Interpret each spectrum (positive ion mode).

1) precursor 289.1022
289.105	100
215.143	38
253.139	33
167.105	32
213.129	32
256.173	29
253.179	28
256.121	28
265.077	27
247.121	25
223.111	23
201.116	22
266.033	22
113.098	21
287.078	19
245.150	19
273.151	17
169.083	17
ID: Tentative composition C12H21N2O2S2+. This scan alone may not settle the call. Elutes at 3.6 min.

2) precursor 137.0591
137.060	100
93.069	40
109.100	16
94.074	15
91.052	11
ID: Ion C8H9O2+, likely [M+H]+ of C8H8O2; structure open. Elutes at 3.6 min.

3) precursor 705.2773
181.050	100	C9H9O4+
343.104	38	C15H19O9+
199.061	13	C9H11O5+
325.093	10	C15H17O8+
335.180	7	C26H23+
327.169	7
145.052	7
155.072	6
307.088	6	C8H19O12+
351.207	5
212.062	4
200.066	4
457.110	4	C23H21O10+
539.222	4
183.066	4
344.093	4
311.145	4
361.110	4
ID: Ion C35H45O15+, likely [M+H]+ of C35H44O15; structure open. Class: Lignan glycosides. This scan alone may not settle the call. (p = 0.86). Elutes at 3.6 min.
Candidates for C35H44O15 [M+H]+, with the chance of each: COc1cc(CC(CO)C(CO)Cc2ccc(OC3OC(COC(=O)c4cc(OC)c(O)c(OC)c4)C(O)C(O)C3O)c(OC)c2)ccc1O (in silico), p=0.13; not listed, p=0.87

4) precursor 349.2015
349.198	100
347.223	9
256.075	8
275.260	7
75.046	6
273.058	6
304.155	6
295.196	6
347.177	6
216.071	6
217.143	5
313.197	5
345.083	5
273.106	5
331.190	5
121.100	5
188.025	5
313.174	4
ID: Tentative composition C20H29O5+. This scan alone may not settle the call. Elutes at 3.7 min.

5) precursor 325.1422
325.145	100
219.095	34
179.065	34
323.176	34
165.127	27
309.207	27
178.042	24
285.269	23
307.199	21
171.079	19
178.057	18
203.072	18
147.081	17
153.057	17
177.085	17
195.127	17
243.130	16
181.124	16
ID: Tentative composition C20H21O4+. This scan alone may not settle the call. Much of the strong signal is not assigned to this ion. Elutes at 4.6 min.

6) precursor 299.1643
107.048	100	C7H7O+
212.108	20
190.098	16	C12H14O2+•
280.273	14
133.068	11
299.166	11	C19H23O3+ precursor
108.048	10
253.169	10
239.239	9
253.094	9
233.065	7
283.264	7
187.109	7
281.169	6
228.052	5
ID: Ion C19H23O3+, likely [M+H]+ of C19H22O3; structure open. (p = 0.73). Elutes at 5.1 min.
Candidates for C19H22O3 [M+H]+, with the chance of each: 1,7-bis(4-hydroxyphenyl)heptan-3-one, O=C(CCCCc1ccc(O)cc1)CCc1ccc(O)cc1, p=0.14; 1,7-bis(4-hydroxyphenyl)heptan-4-one, O=C(CCCc1ccc(O)cc1)CCCc1ccc(O)cc1, p=0.04; not listed, p=0.82

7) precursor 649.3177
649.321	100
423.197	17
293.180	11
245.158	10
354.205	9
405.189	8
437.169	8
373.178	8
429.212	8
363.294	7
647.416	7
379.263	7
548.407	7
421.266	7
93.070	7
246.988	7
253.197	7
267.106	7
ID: Small ions: 93.070 C7H9+. Formula: undetermined. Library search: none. Elutes at 5.5 min.

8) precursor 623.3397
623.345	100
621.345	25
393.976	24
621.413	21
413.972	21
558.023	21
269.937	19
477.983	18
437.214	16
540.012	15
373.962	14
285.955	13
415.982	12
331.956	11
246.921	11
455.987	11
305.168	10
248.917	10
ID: Tentative composition C29H47N6O9+. The call may need more than this one scan. Elutes at 5.7 min.

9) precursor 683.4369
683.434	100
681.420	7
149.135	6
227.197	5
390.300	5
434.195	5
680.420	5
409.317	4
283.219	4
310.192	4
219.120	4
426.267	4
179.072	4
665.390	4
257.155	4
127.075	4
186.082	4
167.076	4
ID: Tentative composition C35H64NaO11+. This ion alone may not settle the call. Elutes at 6.4 min.

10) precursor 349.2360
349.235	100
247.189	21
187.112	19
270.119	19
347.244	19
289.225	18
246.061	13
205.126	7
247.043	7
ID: Tentative composition C21H33O4+. Elutes at 6.4 min.

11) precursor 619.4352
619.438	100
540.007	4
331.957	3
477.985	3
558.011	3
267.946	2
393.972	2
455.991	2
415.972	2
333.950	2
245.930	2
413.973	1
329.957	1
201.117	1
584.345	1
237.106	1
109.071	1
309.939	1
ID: Tentative composition C31H64NaO10+. This ion alone may not settle the call. Elutes at 6.9 min.

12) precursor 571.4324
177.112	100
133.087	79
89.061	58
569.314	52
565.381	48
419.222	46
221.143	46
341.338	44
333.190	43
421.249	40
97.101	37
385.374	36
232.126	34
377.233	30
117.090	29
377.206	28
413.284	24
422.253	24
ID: Small ions: 97.101 C7H13+. Formula: undetermined. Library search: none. Elutes at 8.1 min.

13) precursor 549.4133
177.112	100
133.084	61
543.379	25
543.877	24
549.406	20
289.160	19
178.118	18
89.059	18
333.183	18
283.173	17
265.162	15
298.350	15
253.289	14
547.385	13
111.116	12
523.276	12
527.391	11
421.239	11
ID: Tentative composition C33H57O6+. This scan alone may not settle the call. Much of the strong signal is not assigned to this ion. Elutes at 8.1 min.

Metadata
Species: Homo sapiens
MS platform: maXis
Preparation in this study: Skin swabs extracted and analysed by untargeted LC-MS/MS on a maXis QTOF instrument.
Clinical group: psoriasis
Material: skin swab
Project: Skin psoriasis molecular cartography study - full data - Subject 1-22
